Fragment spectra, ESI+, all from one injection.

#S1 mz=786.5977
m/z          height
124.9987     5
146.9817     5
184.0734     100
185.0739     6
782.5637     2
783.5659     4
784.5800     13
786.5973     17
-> Ion formula C44H85NO8P+; adduct and structure open. Class: Glycerophospholipids. A better scan would help confirm this. Retention 599 s.

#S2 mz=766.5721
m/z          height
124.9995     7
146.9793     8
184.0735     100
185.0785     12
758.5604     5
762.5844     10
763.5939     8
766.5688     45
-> Tentative composition C44H81NO7P+. A better scan would help confirm this. Retention 584 s.

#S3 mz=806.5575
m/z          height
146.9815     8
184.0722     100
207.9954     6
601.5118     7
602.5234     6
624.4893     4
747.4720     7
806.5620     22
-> Tentatively the lipid PC 38:7 (C46H78NO8P, [M+H]+). The selected precursor is its M+2 isotope peak. Retention 701 s.

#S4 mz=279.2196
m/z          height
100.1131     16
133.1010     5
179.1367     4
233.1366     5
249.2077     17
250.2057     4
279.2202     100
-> Neutral losses: CH2O to 249.2077. Fragments with one fitting formula: 100.1131 C6H14N+. Retention 260 s.

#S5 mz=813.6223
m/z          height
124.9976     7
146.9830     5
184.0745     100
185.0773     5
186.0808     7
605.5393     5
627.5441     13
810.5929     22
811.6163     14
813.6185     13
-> Tentatively the lipid PC 38:3 (C46H86NO8P, [M+H]+). The selected precursor is its M+1 isotope peak. Retention 645 s.

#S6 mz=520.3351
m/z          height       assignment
133.0857     17           C6H13O3+ (piece *CCOCCOCCO)
177.1118     15           C8H17O4+ (piece *CCOCCOCCOCCO)
221.1386     5            C10H21O5+ (piece *CCOCCOCCOCCOCCO)
265.1651     5            C12H25O6+ (piece *CCOCCOCCOCCOCCOCCO)
309.1912     3
353.2146     3
415.2543     3
459.2766     3
503.3073     100          C22H47O12+ loss of NH3
504.3119     21
505.3103     5
520.3334     59           precursor
-> [M+NH4]+ of C22H46O12, probably undecaethylene glycol, OCCOCCOCCOCCOCCOCCOCCOCCOCCOCCOCCO. Class: Organooxygen compounds. Retention 227 s.
Possible structures for C22H46O12 [M+NH4]+ (probability): undecaethylene glycol, OCCOCCOCCOCCOCCOCCOCCOCCOCCOCCOCCO (0.84); other (0.16)

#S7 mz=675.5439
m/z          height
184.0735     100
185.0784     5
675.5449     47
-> Lipid SM 32:1;O2 (C37H75N2O6P, [M+H]+); chains and positions are not fixed. Retention 670 s.

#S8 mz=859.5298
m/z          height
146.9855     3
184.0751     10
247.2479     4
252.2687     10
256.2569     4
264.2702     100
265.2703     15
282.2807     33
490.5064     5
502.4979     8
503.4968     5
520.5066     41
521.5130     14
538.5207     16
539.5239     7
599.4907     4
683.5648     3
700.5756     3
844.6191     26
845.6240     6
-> Ion formula C50H77NaO8P+; adduct and structure open. Another ion of the same compound would help confirm this. Some main peaks are unassigned, so the spectrum may be mixed. Retention 718 s.

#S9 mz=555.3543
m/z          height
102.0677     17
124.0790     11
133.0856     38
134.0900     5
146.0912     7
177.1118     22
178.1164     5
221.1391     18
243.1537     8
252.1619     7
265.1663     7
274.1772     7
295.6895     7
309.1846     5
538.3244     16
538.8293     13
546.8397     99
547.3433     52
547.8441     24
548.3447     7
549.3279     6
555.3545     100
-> Neutral losses: NH3 to 538.3244. Fragments with one fitting formula: 146.0912 C5H12N3O2+. Retention 277 s.

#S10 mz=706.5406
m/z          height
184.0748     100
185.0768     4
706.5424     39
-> C38H77NO8P+; most likely C38H76NO8P as [M+H]+. No structure assigned. Class: Glycerophospholipids. Retention 644 s.

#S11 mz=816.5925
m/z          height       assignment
104.1075     5            C5H14NO+
124.9976     5
146.9771     5
184.0745     100
185.0774     14
186.0750     5
339.2882     15
340.2967     5
361.2770     15
362.2795     5
629.5605     7
812.6093     40
813.6180     12
814.6238     7
816.5952     5            precursor
-> Tentative composition C46H84NNaO7P+. Another ion of the same compound would help confirm this. Retention 734 s.

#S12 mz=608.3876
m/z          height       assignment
120.0774     5
133.0867     7            C6H13O3+ (piece *CCOCCOCCO)
155.0817     6
177.1124     21           C8H17O4+ (piece *CCOCCOCCOCCO)
221.1381     5            C10H21O5+ (piece *CCOCCOCCOCCOCCO)
265.1632     8            C12H25O6+ (piece *CCOCCOCCOCCOCCOCCO)
309.1895     4            C14H29O7+ (piece *CCOCCOCCOCCOCCOCCOCCO)
310.1946     5
353.2011     5
371.2190     7
591.3625     81           C26H55O14+ loss of NH3
592.3638     20
593.3591     8
608.3860     100          precursor
-> [M+NH4]+ of C26H54O14, probably HO-PEG13-OH, OCCOCCOCCOCCOCCOCCOCCOCCOCCOCCOCCOCCOCCO. Retention 238 s.
Possible structures for C26H54O14 [M+NH4]+ (probability): HO-PEG13-OH, OCCOCCOCCOCCOCCOCCOCCOCCOCCOCCOCCOCCOCCO (0.72); other (0.28)

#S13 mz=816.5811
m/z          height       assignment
120.9609     4
124.9974     4
146.9806     15           C2H5NaO4P+
184.0714     100
185.0754     7
186.0792     6
207.9892     9
633.5192     5
757.5052     8
758.5157     7            C42H74NNaO7P+ loss of C4H10
812.5972     15
813.5234     4
813.6199     19
814.6230     9
816.5801     28           precursor
-> Tentative composition C46H84NNaO7P+. Another ion of the same compound would help confirm this. Retention 699 s.

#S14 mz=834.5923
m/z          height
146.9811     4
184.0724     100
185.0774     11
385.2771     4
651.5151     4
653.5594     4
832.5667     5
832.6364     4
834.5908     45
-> Likely the lipid PC 40:6 (C48H84NO8P, [M+H]+). A better scan would help confirm this. Retention 701 s.

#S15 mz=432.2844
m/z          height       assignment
133.0866     21           C6H13O3+ (piece *CCOCCOCCO)
177.1131     20           C8H17O4+ (piece *CCOCCOCCOCCO)
221.1387     7            C10H21O5+ (piece *CCOCCOCCOCCOCCO)
265.1646     4
309.1906     3
327.2026     3
371.2280     4            C16H35O9+ (piece *OCCOCCOCCOCCOCCOCCOCCOCCO)
415.2575     100          C18H39O10+ loss of NH3
416.2591     21
417.2608     4
432.2819     31           precursor
-> [M+NH4]+ of C18H38O10, probably Nonaethylene glycol, OCCOCCOCCOCCOCCOCCOCCOCCOCCO. Class: Organooxygen compounds. Retention 213 s.
Possible structures for C18H38O10 [M+NH4]+ (probability): Nonaethylene glycol, OCCOCCOCCOCCOCCOCCOCCOCCOCCO (0.86); other (0.14)

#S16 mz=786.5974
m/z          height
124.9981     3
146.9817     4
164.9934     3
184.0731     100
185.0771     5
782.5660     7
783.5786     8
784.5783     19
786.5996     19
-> Ion formula C44H85NO8P+; adduct and structure open. Class: Glycerophospholipids. A better scan would help confirm this. Retention 568 s.

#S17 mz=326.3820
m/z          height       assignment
184.2064     4            C12H26N+
186.2230     40           C12H28N+
187.2255     4
326.3809     100          precursor
-> Likely Didecyl-dimethylammonium, CCCCCCCCCC[N+](C)(C)CCCCCCCCCC or a close isomer (C22H48N, [M]+). Class: Organonitrogen compounds. A better scan would help confirm this. Retention 536 s.
Possible structures for C22H48N [M]+ (probability): Didecyl-dimethylammonium, CCCCCCCCCC[N+](C)(C)CCCCCCCCCC (0.90); other (0.10)

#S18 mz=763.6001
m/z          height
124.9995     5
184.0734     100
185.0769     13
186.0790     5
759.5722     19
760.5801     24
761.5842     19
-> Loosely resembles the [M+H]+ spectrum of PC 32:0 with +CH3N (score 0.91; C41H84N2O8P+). Retention 553 s.

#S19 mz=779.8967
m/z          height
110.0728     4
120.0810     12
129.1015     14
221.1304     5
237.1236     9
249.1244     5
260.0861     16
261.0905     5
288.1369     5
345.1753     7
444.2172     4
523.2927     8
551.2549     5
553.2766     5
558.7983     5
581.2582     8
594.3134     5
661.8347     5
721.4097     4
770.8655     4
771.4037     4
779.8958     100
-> Fragments with one fitting formula: 120.0810 C8H10N+. Retention 246 s.

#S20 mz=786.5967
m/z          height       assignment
105.0714     6            C8H9+
124.9985     5
184.0735     100
185.0771     12
313.2731     5            C19H37O3+
337.2686     4
599.5061     12
600.5104     5
605.5535     4
782.5562     11
783.5682     11
784.5737     13
786.5984     20           precursor
-> Ion formula C44H85NO8P+; adduct and structure open. Class: Glycerophospholipids. A better scan would help confirm this. Retention 761 s.

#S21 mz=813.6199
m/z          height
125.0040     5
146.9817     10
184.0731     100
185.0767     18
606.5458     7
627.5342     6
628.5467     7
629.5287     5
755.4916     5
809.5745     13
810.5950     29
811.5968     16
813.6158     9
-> Tentatively the lipid PC 38:3 (C46H86NO8P, [M+H]+). The selected precursor is its M+1 isotope peak. Retention 622 s.

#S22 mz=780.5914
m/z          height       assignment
146.9832     5            C4H4O4P+
184.0751     100
185.0782     7
387.2966     4
510.3035     4
591.5306     3
637.5570     3
778.5403     7
778.5776     11
780.5821     8
-> Tentative composition C45H83NO7P+. Retention 723 s.

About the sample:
Species: Homo sapiens
MS platform: maXis
Extract: ethyl acetate:methanol:water 2:2:1
Material: lung tissue
Clinical group: cystic fibrosis
Data set: Cystic Fibrosis Human lung tissue
